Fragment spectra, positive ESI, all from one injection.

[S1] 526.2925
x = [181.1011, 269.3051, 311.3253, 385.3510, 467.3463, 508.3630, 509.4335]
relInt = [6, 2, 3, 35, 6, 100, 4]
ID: Best ion formula, uncertain: C30H36N7O2+. A better scan would help confirm this. RT = 407 s

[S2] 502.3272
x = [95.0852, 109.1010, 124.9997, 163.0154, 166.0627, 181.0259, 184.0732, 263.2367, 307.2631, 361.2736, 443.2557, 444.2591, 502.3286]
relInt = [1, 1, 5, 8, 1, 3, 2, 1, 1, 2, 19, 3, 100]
ion = ["C7H11+", "", "C2H6O4P+", "C5H8O4P+", "", "C5H10O5P+", "C5H15NO4P+", "", "", "C23H37O3+ (C3H12NO3P lost)", "C23H40O6P+ (C3H9N lost)", "", "C26H49NO6P+ precursor"]
ID: Likely the lipid LPC O-18:4 (C26H48NO6P, [M+H]+). (p = 0.87). RT = 413 s

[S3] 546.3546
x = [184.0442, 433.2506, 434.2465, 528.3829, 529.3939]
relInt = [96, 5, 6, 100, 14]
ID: Best ion formula, uncertain: C28H53NO7P+. A better scan would help confirm this. Some main peaks are unassigned, so the spectrum may be mixed. RT = 431 s

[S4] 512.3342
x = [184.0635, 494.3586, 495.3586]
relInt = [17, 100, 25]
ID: Ion formula C24H51NO8P+; adduct and structure open. A better scan would help confirm this. Some main peaks are unassigned, so the spectrum may be mixed. RT = 402 s

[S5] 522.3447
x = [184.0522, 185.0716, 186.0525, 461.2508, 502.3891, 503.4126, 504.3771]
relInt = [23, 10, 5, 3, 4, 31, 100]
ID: Best ion formula, uncertain: C26H51NO7P+. What was isolated is the M+2 isotope of that ion. RT = 420 s

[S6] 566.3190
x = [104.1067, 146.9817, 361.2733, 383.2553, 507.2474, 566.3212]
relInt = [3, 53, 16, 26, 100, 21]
ion = ["", "C2H5NaO4P+", "C23H37O3+", "", "C25H41NaO7P+ (C3H9N lost)", "C28H50NNaO7P+ precursor"]
ID: Likely the lipid LPC 20:4 (C28H50NO7P, [M+Na]+). (p = 0.85). RT = 392 s

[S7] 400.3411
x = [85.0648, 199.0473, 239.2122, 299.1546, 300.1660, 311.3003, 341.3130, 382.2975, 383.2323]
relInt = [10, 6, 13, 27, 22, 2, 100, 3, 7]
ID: Ion formula C23H46NO4+; adduct and structure open. A better scan would help confirm this. Some main peaks are unassigned, so the spectrum may be mixed. RT = 438 s

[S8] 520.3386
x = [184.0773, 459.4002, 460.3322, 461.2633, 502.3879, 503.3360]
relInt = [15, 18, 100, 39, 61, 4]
ion = ["", "", "", "C23H42O7P+ (C3H9N lost)", "", ""]
ID: Best ion formula, uncertain: C26H51NO7P+. A better scan would help confirm this. (p = 0.70). RT = 436 s

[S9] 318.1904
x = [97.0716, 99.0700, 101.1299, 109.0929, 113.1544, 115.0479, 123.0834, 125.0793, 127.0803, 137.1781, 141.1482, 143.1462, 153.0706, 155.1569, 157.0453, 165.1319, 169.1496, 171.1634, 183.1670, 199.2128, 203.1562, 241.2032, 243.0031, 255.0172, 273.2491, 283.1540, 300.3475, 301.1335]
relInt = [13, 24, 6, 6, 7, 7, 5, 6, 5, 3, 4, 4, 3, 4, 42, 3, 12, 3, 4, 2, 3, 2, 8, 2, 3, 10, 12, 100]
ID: Ion formula C15H28NO6+; adduct and structure open. A better scan would help confirm this. Some main peaks are unassigned, so the spectrum may be mixed. RT = 433 s

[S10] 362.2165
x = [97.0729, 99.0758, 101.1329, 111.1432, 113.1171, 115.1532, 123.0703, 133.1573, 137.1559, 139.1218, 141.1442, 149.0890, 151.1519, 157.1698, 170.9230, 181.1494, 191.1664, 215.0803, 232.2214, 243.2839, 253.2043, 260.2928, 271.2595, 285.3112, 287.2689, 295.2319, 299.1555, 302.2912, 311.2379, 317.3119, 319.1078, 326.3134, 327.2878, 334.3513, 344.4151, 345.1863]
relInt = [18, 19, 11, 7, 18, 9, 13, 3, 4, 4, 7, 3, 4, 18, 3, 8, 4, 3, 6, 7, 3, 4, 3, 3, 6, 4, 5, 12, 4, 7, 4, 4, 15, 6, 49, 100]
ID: Ion formula C17H32NO7+; adduct and structure open. A better scan would help confirm this. RT = 428 s

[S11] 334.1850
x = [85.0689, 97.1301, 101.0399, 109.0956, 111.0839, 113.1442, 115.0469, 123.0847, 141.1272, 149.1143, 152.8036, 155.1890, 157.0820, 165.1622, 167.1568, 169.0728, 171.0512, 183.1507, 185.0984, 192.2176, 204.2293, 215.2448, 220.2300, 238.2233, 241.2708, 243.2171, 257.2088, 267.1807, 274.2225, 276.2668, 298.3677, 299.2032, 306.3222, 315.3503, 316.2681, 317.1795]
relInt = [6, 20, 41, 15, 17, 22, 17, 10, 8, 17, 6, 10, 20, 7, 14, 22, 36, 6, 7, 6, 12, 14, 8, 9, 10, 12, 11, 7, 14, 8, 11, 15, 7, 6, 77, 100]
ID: Ion formula C15H28NO7+; adduct and structure open. A better scan would help confirm this. Some main peaks are unassigned, so the spectrum may be mixed. RT = 429 s

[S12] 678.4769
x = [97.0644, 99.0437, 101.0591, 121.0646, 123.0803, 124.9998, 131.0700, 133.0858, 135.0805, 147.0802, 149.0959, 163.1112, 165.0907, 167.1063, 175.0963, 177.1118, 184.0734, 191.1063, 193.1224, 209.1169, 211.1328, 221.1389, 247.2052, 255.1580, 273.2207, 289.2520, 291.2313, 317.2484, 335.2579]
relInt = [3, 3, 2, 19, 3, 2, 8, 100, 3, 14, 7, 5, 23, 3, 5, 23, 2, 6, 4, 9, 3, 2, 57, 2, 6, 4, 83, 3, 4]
ion = ["", "", "", "C8H9O+", "", "", "C6H11O3+", "C6H13O3+", "", "C10H11O+", "C10H13O+", "C11H15O+", "C10H13O2+", "", "C8H15O4+", "C8H17O4+", "", "C12H15O2+", "C12H17O2+", "C12H17O3+", "", "", "C17H27O+", "", "C19H29O+", "C20H33O+", "C19H31O2+", "", "C21H35O3+"]
ID: [M+NH4]+ of C35H64O11; a weak lead is CCCCCCCCCc1ccc(OCCOCCOCCOCCOCCOCCOCCOCCOCCOCCO)cc1 or something close to it. Likely class: Phenol ethers. (p = 0.53). RT = 389 s.
Structure candidates for C35H64O11 [M+NH4]+, most likely first: CCCCCCCCCc1ccc(OCCOCCOCCOCCOCCOCCOCCOCCOCCOCCO)cc1 (34%); CC(C)CC(C)CC(C)c1ccc(OCCOCCOCCOCCOCCOCCOCCOCCOCCOCCO)cc1 (6%); CCC(C)CCC(CC)c1ccc(OCCOCCOCCOCCOCCOCCOCCOCCOCCOCCO)cc1 (6%); CCCCCCC(C)(C)c1ccc(OCCOCCOCCOCCOCCOCCOCCOCCOCCOCCO)cc1 (4%); CC(C)CCCCCCc1ccc(OCCOCCOCCOCCOCCOCCOCCOCCOCCOCCO)cc1 (3%); something else (47%)

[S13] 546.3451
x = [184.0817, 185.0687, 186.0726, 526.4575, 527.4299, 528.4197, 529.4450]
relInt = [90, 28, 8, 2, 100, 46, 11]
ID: Best ion formula, uncertain: C28H51NO7P+. What was isolated is the M+2 isotope of that ion. RT = 396 s

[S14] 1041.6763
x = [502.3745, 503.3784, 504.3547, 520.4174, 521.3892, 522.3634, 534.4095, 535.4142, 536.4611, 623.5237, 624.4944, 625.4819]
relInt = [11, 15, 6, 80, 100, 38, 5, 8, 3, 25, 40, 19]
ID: Best ion formula, uncertain: C52H101N2O14P2+. What was isolated is the M+2 isotope of that ion. RT = 415 s

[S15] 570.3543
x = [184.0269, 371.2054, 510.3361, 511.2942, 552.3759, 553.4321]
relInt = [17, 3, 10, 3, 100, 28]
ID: Ion formula C30H53NO7P+; adduct and structure open. A better scan would help confirm this. Some main peaks are unassigned, so the spectrum may be mixed. RT = 442 s

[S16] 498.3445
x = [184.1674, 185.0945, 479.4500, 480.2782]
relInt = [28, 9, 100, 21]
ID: Best ion formula, uncertain: C24H51NO7P+. What was isolated is the M+2 isotope of that ion. RT = 450 s

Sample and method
MS platform: LTQ Velos ETD
Study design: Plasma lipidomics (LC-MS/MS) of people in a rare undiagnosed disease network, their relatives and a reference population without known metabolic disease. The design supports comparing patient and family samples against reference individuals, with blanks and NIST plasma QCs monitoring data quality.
Method: LC-MS/MS lipidomics positive mode
Run type: pooled QC
Dataset: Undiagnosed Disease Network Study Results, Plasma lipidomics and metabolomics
